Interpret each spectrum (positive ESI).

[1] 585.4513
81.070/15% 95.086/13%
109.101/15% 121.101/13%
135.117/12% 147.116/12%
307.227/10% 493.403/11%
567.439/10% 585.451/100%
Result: Best ion formula, uncertain: C37H61O5+. Observed at 7.3 min.
Assigned peaks: 81.070: C6H9+; 95.086: C7H11+; 109.101: C8H13+; 121.101: C9H13+; 135.117: C10H15+; 147.116: C11H15+; 307.227: C19H31O3+; 493.403: C34H53O2+; 567.439: C37H59O4+; 585.451: C37H61O5+ (precursor)

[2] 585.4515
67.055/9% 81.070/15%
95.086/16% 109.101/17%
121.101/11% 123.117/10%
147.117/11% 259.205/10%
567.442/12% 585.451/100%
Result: Best ion formula, uncertain: C37H61O5+. Observed at 7.3 min.
Assigned peaks: 67.055: C5H7+; 81.070: C6H9+; 95.086: C7H11+; 109.101: C8H13+; 121.101: C9H13+; 123.117: C9H15+; 147.117: C11H15+; 259.205: C18H27O+; 567.442: C37H59O4+; 585.451: C37H61O5+ (precursor)

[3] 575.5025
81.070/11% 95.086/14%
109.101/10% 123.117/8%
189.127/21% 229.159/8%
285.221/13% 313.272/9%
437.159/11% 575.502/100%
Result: C37H67O4+; most likely C37H68O5 as [M+H-H2O]+. No structure assigned. Likely class: Glycerolipids. A better scan would help confirm this. Observed at 7.3 min.
Assigned peaks: 81.070: C6H9+; 95.086: C7H11+; 109.101: C8H13+; 123.117: C9H15+; 189.127: C13H17O+; 229.159: C16H21O+; 285.221: C20H29O+; 313.272: C19H37O3+; 575.502: C37H67O4+ (precursor)

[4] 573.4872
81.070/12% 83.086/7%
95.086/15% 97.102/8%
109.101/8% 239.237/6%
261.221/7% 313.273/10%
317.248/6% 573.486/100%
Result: Best ion formula, uncertain: C37H65O4+. Observed at 7.3 min.
Assigned peaks: 81.070: C6H9+; 83.086: C6H11+; 95.086: C7H11+; 97.102: C7H13+; 109.101: C8H13+; 239.237: C16H31O+; 261.221: C18H29O+; 313.273: C19H37O3+; 317.248: C21H33O2+; 573.486: C37H65O4+ (precursor)

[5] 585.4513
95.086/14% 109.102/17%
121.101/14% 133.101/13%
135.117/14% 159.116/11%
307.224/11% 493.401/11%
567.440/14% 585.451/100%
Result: Best ion formula, uncertain: C37H61O5+. Observed at 7.4 min.
Assigned peaks: 95.086: C7H11+; 109.102: C8H13+; 121.101: C9H13+; 133.101: C10H13+; 135.117: C10H15+; 159.116: C12H15+; 567.440: C37H59O4+; 585.451: C37H61O5+ (precursor)

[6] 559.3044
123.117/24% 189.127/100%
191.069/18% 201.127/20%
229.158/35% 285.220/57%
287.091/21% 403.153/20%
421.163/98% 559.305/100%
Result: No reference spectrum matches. Formula candidates: C35H43O6+ 0.61. If C35H43O6+: fragments: 421.163 C25H25O6+, 403.153 C25H23O5+, 287.091 C16H15O5+, 285.220 C20H29O+, 229.158 C16H21O+, 201.127 C14H17O+, 191.069 C11H11O3+, 189.127 C13H17O+, 123.117 C9H15+. Observed at 7.4 min.

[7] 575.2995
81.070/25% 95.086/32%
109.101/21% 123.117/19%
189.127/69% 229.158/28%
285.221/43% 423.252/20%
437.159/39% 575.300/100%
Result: Best ion formula, uncertain: C35H43O7+. Observed at 7.4 min.
Assigned peaks: 81.070: C6H9+; 95.086: C7H11+; 109.101: C8H13+; 123.117: C9H15+; 189.127: C13H17O+; 229.158: C16H21O+; 285.221: C20H29O+; 423.252: C27H35O4+; 437.159: C25H25O7+; 575.300: C35H43O7+ (precursor)

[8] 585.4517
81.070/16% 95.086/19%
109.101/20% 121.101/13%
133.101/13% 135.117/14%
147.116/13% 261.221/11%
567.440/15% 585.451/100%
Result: Best ion formula, uncertain: C37H61O5+. Observed at 7.4 min.
Assigned peaks: 81.070: C6H9+; 95.086: C7H11+; 109.101: C8H13+; 121.101: C9H13+; 133.101: C10H13+; 135.117: C10H15+; 147.116: C11H15+; 261.221: C18H29O+; 567.440: C37H59O4+; 585.451: C37H61O5+ (precursor)

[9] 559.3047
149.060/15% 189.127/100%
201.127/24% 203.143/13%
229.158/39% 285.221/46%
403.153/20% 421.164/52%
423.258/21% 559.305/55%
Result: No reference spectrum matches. Formula candidates: C35H43O6+ 0.86. If C35H43O6+: assigned ions: 421.164 C25H25O6+, 403.153 C25H23O5+, 285.221 C20H29O+, 229.158 C16H21O+, 203.143 C14H19O+, 201.127 C14H17O+, 189.127 C13H17O+, 149.060 C9H9O2+. Observed at 7.5 min.

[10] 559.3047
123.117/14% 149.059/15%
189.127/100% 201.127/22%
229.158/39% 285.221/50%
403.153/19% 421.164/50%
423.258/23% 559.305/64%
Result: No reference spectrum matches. Formula candidates: C30H48NaO6S+ 0.12. Low-mass fragments fit 123.117 C9H15+. Observed at 7.5 min.

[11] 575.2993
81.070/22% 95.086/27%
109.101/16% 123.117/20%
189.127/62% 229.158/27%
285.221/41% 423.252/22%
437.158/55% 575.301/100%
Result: Best ion formula, uncertain: C35H43O7+. Observed at 7.5 min.
Assigned peaks: 81.070: C6H9+; 95.086: C7H11+; 109.101: C8H13+; 123.117: C9H15+; 189.127: C13H17O+; 229.158: C16H21O+; 285.221: C20H29O+; 423.252: C27H35O4+; 437.158: C25H25O7+; 575.301: C35H43O7+ (precursor)

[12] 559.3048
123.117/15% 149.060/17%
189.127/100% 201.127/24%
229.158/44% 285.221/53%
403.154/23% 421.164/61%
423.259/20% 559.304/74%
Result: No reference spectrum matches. Formula candidates: C30H48NaO6S+ 0.08. Low-mass fragments fit 123.117 C9H15+. Observed at 7.5 min.

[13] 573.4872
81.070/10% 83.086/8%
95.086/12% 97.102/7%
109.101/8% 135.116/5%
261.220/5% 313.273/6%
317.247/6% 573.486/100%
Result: Best ion formula, uncertain: C37H65O4+. Observed at 7.6 min.
Assigned peaks: 81.070: C6H9+; 83.086: C6H11+; 95.086: C7H11+; 97.102: C7H13+; 109.101: C8H13+; 135.116: C10H15+; 261.220: C18H29O+; 313.273: C19H37O3+; 317.247: C21H33O2+; 573.486: C37H65O4+ (precursor)

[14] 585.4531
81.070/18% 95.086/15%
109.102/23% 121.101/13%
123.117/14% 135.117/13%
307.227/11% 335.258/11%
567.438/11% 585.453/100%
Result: Best ion formula, uncertain: C37H61O5+. Observed at 7.6 min.
Assigned peaks: 81.070: C6H9+; 95.086: C7H11+; 109.102: C8H13+; 121.101: C9H13+; 123.117: C9H15+; 135.117: C10H15+; 307.227: C19H31O3+; 335.258: C21H35O3+; 585.453: C37H61O5+ (precursor)

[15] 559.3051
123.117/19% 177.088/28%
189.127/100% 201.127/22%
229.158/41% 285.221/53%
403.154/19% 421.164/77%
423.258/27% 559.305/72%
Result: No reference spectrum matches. Formula candidates: C30H48NaO6S+ 0.10. Low-mass fragments fit 123.117 C9H15+. Observed at 7.6 min.

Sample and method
Organism or sample type: Thuja occidentalis
Instrument: Orbitrap Fusion
Run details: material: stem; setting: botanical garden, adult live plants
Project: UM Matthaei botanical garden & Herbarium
